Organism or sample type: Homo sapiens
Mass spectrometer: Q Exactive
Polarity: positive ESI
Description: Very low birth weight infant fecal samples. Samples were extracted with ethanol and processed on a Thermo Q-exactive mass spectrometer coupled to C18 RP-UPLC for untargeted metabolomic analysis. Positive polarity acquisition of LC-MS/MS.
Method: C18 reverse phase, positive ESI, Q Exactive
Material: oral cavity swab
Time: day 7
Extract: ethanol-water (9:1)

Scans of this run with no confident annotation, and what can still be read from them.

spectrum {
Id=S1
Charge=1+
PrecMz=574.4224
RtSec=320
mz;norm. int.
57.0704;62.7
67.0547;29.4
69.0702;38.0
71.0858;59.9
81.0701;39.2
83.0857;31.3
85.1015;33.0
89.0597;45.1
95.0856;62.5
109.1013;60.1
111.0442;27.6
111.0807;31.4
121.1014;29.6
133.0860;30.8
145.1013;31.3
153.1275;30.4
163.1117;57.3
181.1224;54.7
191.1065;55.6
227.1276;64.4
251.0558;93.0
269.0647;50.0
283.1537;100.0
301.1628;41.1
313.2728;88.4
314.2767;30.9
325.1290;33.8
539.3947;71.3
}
By mass alone: 145.1013 C11H13+, 109.1013 C8H13+, 95.0856 C7H11+, 89.0597 C4H9O2+, 85.1015 C6H13+, 83.0857 C6H11+, 81.0701 C6H9+, 71.0858 C5H11+, 69.0702 C5H9+, 67.0547 C5H7+, 57.0704 C4H9+.

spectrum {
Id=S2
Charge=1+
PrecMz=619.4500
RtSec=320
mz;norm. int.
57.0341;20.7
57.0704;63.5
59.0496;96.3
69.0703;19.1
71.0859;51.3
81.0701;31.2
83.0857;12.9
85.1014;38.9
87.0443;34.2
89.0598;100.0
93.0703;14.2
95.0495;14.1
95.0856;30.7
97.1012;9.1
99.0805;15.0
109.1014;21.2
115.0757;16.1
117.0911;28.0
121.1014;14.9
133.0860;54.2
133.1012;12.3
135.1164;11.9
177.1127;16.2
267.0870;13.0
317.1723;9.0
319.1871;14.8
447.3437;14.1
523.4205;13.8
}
By mass alone: 135.1164 C10H15+, 133.1012 C10H13+, 109.1014 C8H13+, 97.1012 C7H13+, 95.0856 C7H11+, 95.0495 C6H7O+, 93.0703 C7H9+, 89.0598 C4H9O2+, 87.0443 C4H7O2+, 85.1014 C6H13+, 83.0857 C6H11+, 81.0701 C6H9+, 71.0859 C5H11+, 69.0703 C5H9+, 59.0496 C3H7O+, 57.0704 C4H9+, 57.0341 C3H5O+.

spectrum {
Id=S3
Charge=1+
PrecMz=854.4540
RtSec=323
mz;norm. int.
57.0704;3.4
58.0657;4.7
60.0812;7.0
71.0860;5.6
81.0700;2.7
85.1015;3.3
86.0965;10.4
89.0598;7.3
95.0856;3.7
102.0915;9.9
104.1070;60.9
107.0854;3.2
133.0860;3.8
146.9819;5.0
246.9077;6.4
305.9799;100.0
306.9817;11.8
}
By mass alone: 104.1070 C5H14NO+, 89.0598 C4H9O2+, 86.0965 C5H12N+, 71.0860 C5H11+, 60.0812 C3H10N+.

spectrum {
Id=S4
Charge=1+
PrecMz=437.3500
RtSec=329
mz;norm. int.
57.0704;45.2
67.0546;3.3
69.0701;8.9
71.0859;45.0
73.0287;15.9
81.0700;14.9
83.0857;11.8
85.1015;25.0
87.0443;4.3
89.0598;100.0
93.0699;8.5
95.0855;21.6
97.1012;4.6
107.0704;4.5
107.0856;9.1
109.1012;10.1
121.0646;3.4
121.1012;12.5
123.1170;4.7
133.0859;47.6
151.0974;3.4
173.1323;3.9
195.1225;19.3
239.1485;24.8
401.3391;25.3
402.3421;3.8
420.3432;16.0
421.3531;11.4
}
By mass alone: 109.1012 C8H13+, 107.0856 C8H11+, 95.0855 C7H11+, 93.0699 C7H9+, 89.0598 C4H9O2+, 85.1015 C6H13+, 83.0857 C6H11+, 81.0700 C6H9+, 73.0287 C3H5O2+, 71.0859 C5H11+, 69.0701 C5H9+, 57.0704 C4H9+.

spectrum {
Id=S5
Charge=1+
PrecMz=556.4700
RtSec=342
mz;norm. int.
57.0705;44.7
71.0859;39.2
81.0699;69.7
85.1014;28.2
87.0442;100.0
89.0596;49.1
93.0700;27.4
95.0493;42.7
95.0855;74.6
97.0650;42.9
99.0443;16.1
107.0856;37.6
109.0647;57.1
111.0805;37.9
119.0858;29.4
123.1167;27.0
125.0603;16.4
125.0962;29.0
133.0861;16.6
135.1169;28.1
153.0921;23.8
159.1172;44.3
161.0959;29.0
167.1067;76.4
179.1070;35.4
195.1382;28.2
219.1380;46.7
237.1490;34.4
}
By mass alone: 159.1172 C12H15+, 153.0921 C9H13O2+, 135.1169 C10H15+, 125.0603 C7H9O2+, 123.1167 C9H15+, 119.0858 C9H11+, 107.0856 C8H11+, 95.0855 C7H11+, 93.0700 C7H9+, 89.0596 C4H9O2+, 87.0442 C4H7O2+, 85.1014 C6H13+, 81.0699 C6H9+, 71.0859 C5H11+, 57.0705 C4H9+.

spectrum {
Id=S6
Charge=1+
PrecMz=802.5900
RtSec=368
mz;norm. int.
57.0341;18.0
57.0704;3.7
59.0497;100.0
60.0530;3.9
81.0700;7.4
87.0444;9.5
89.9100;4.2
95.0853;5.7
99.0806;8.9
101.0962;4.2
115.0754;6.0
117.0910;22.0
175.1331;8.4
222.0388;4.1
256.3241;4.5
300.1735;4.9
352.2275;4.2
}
By mass alone: 95.0853 C7H11+, 87.0444 C4H7O2+, 81.0700 C6H9+, 59.0497 C3H7O+, 57.0341 C3H5O+.

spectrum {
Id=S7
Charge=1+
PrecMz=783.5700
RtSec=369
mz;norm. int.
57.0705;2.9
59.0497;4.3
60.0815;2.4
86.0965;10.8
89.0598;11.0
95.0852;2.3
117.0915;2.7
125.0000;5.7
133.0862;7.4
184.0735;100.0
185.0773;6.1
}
By mass alone: 89.0598 C4H9O2+, 86.0965 C5H12N+.

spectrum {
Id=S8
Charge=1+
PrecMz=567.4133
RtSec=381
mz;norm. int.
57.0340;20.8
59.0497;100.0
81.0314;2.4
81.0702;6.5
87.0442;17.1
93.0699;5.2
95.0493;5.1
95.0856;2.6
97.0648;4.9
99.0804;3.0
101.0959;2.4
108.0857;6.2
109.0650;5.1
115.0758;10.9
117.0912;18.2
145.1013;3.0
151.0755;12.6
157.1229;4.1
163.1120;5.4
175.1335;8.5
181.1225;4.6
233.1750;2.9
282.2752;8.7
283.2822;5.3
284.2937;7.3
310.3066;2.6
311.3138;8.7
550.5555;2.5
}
By mass alone: 115.0758 C6H11O2+, 93.0699 C7H9+, 87.0442 C4H7O2+, 81.0702 C6H9+, 59.0497 C3H7O+, 57.0340 C3H5O+.

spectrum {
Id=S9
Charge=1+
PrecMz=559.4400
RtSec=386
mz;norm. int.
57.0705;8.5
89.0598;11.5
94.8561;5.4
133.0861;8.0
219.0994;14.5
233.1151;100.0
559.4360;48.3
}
By mass alone: 89.0598 C4H9O2+, 57.0705 C4H9+.

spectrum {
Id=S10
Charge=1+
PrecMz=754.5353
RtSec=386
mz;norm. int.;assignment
57.0340;13.6;C3H5O+
57.0704;14.2;C4H9+
59.0497;57.2;C3H7O+
67.0546;4.6;C5H7+
71.0859;3.6;
81.0702;12.6;C6H9+
83.0856;4.7;C6H11+
85.1012;4.2;C6H13+
86.0966;40.1;C5H12N+
87.0444;4.4;C4H7O2+
89.0600;3.6;
95.0856;10.6;C7H11+
99.0804;4.8;C6H11O+
109.1008;3.6;
115.0758;4.4;C6H11O2+
117.0911;13.7;C6H13O2+
146.9819;100.0;C2H5NaO4P+
152.9615;2.6;
227.2011;15.0;C14H27O2+
228.2049;6.5;
233.1742;3.8;
340.1680;2.7;
549.4882;5.8;
565.7620;3.1;
571.4711;14.8;
572.4725;5.9;
695.4573;3.6;
696.4561;3.4;
}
Tentative composition C40H78NNaO8P+. Class: Glycerophospholipids. Confidence 0.61.

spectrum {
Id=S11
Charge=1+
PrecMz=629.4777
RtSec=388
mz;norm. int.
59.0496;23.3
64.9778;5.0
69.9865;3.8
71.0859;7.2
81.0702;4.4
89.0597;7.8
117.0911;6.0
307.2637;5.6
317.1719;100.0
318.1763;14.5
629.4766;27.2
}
By mass alone: 89.0597 C4H9O2+, 71.0859 C5H11+, 59.0496 C3H7O+.

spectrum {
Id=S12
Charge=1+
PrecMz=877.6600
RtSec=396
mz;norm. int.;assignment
57.0341;13.0;C3H5O+
59.0497;100.0;C3H7O+
87.0443;7.6;C4H7O2+
89.0599;9.8;
92.9666;6.1;
98.9138;6.3;
117.0911;15.5;C6H13O2+
744.3933;9.2;
}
Ion C46H94NaO13+, likely [M+Na]+ of C46H94O13; structure open. This ion alone may not settle the call. Confidence 0.82.

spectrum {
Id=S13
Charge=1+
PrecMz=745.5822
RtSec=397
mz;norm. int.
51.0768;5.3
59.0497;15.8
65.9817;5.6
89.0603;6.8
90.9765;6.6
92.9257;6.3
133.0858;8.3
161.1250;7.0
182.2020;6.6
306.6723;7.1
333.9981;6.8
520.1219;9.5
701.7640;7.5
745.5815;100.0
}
Tentative composition C40H82NaO10+. This ion alone may not settle the call.

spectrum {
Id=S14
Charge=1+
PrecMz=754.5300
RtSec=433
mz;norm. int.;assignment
57.0704;6.9;C4H9+
59.0497;13.0;C3H7O+
66.0391;2.3;
67.0548;4.5;C5H7+
69.0703;4.3;C5H9+
71.0859;6.1;C5H11+
81.0168;2.7;
81.0702;5.5;C6H9+
83.0858;3.2;
85.1011;4.1;C6H13+
86.0966;46.5;C5H12N+
87.0442;6.2;C4H7O2+
89.0598;25.0;
93.0702;3.3;
97.1016;2.6;
133.0860;11.4;
144.9497;2.7;
146.9819;100.0;C2H5NaO4P+
157.1798;3.0;
177.1125;4.1;
251.1663;3.1;
263.7483;2.9;
549.4922;3.6;
571.4719;11.0;
572.4762;3.5;
694.0030;3.1;
695.4635;3.5;
754.5305;4.3;C40H78NNaO8P+ (precursor)
}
Tentative composition C40H78NNaO8P+. Class: Glycerophospholipids. Confidence 0.61.

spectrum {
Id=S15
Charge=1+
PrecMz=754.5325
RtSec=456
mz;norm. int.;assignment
55.9499;2.1;
57.0706;6.0;C4H9+
59.0497;15.1;C3H7O+
59.0610;2.7;
67.0546;3.0;
71.0857;3.2;
81.0701;5.1;C6H9+
83.0858;4.4;C6H11+
85.1015;3.7;
86.0966;38.0;C5H12N+
87.0442;3.1;
89.0598;4.1;
95.0855;7.4;C7H11+
109.9431;3.0;
115.0755;3.4;
121.1013;3.2;
122.0739;2.7;
146.9818;100.0;C2H5NaO4P+
549.4883;3.8;
571.4705;12.5;
572.4681;5.1;C34H63NNaO4+ (C6H15O4P lost)
579.8278;3.1;
695.4587;4.0;C37H69NaO8P+ (C3H9N lost)
}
Tentative composition C40H78NNaO8P+. Class: Glycerophospholipids. Confidence 0.61.

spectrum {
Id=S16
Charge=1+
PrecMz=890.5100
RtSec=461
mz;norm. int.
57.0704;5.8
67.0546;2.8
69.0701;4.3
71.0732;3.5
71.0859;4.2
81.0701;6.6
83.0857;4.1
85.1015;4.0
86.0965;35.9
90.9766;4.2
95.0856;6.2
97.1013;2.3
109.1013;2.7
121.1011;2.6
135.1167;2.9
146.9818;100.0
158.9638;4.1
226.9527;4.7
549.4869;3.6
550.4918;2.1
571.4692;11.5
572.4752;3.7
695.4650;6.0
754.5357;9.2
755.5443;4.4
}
By mass alone: 95.0856 C7H11+, 86.0965 C5H12N+, 81.0701 C6H9+, 57.0704 C4H9+.

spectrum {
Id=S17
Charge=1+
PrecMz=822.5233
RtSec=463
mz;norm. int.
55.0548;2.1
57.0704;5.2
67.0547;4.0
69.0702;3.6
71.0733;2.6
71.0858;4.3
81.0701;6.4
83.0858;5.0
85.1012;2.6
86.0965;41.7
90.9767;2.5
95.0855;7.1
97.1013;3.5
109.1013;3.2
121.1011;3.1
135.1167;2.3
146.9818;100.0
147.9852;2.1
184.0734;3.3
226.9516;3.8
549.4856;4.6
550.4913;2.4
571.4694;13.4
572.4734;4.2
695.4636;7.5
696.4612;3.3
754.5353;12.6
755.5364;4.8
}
By mass alone: 95.0855 C7H11+, 86.0965 C5H12N+, 83.0858 C6H11+, 81.0701 C6H9+, 57.0704 C4H9+.

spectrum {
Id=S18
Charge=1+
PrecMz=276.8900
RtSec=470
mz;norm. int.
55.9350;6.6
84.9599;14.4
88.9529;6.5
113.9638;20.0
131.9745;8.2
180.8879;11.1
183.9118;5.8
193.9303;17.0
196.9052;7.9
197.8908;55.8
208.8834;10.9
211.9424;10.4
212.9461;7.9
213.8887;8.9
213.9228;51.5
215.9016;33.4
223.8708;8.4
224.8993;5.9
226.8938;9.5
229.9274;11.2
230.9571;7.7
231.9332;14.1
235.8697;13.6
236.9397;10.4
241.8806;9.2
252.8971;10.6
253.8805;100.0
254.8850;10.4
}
Reads as inorganic or metal-containing ion. Confidence 0.80.
